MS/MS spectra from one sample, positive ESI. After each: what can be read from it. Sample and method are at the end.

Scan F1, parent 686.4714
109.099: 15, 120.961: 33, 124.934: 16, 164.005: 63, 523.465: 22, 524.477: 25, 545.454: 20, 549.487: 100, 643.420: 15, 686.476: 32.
Tentatively the lipid PE 30:0 (C35H70NO8P, [M+Na]+). Estimated probability 0.62. tR 11.7 min.
Peak formulas, by exact mass: 686.476 C35H70NNaO8P+ precursor; 545.454 C33H62NaO4+ (loss of C2H8NO4P)

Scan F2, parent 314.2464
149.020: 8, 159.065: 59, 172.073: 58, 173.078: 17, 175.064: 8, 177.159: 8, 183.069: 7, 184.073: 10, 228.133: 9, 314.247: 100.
Ion C21H32NO+, likely [M+H]+ of C21H31NO; structure open. Some main peaks are unassigned, so the spectrum may be mixed. tR 7.4 min.

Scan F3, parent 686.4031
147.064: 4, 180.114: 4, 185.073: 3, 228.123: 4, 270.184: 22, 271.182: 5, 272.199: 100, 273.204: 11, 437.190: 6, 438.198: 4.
Formula candidates: C35H61NO10P+, score 0.10. tR 6.2 min.

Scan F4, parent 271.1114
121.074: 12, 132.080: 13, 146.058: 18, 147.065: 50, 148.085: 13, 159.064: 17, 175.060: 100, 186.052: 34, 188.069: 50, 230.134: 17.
Small ions: 132.080 C9H10N+. tR 11.3 min.

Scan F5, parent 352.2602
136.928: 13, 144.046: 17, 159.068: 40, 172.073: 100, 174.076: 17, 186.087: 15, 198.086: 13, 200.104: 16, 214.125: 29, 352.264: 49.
No annotation. tR 7.5 min.

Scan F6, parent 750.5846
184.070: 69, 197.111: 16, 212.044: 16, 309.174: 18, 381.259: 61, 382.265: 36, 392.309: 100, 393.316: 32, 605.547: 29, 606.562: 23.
Unknown. tR 7.9 min.

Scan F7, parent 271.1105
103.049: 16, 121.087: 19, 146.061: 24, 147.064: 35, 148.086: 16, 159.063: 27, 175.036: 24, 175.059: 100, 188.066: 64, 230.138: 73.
Small ions: 103.049 C3H7N2O2+. tR 12.5 min.

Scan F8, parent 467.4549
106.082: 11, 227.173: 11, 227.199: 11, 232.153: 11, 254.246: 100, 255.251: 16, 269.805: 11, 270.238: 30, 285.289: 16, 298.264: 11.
Formula candidates: C29H59N2O2+, score 0.10. tR 10.2 min.

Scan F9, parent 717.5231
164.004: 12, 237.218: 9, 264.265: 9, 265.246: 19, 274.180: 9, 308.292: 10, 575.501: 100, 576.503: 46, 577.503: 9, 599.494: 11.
Best ion formula, uncertain: C39H75NO8P+. The selected precursor is its M+1 isotope peak. Estimated probability 0.73. tR 11.6 min.

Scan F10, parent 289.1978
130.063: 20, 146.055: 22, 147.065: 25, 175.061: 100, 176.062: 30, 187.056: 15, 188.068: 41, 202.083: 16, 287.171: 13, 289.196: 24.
No annotation. tR 9.1 min.

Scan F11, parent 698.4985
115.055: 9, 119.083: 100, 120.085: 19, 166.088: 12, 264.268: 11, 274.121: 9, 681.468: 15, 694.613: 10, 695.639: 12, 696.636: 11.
Best ion formula, uncertain: C42H68NO7+. Some main peaks are unassigned, so the spectrum may be mixed. tR 11.3 min.

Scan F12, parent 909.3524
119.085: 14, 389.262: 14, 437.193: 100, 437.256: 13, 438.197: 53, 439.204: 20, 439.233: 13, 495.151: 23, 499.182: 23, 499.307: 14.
Small ions: 119.085 C9H11+. tR 6.2 min.

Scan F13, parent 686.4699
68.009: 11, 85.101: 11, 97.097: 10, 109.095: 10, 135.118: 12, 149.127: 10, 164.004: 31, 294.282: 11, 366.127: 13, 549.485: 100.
Tentatively the lipid PE 30:0 (C35H70NO8P, [M+Na]+). Another ion of the same compound would help confirm this. Estimated probability 0.54. tR 13.4 min.
Peak formulas, by exact mass: 549.485 C33H66NaO4+ (loss of C2H4NO4P); 85.101 C6H13+; 68.009 CH3NNaO+

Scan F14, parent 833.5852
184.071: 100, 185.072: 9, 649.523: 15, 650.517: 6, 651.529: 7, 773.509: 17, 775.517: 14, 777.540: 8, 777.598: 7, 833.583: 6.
Tentatively the lipid PC 40:7 (C48H82NO8P, [M+H]+). The selected precursor is its M+1 isotope peak. Estimated probability 0.66. tR 9.7 min.

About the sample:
Organism listed for the study: Homo sapiens
Instrument: maXis
Preparation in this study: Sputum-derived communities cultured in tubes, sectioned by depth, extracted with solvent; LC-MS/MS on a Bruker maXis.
Material: sputum culture section
Treatment: untreated
Title: 3D WinCF Tubes
Keywords: cystic fibrosis
Accession: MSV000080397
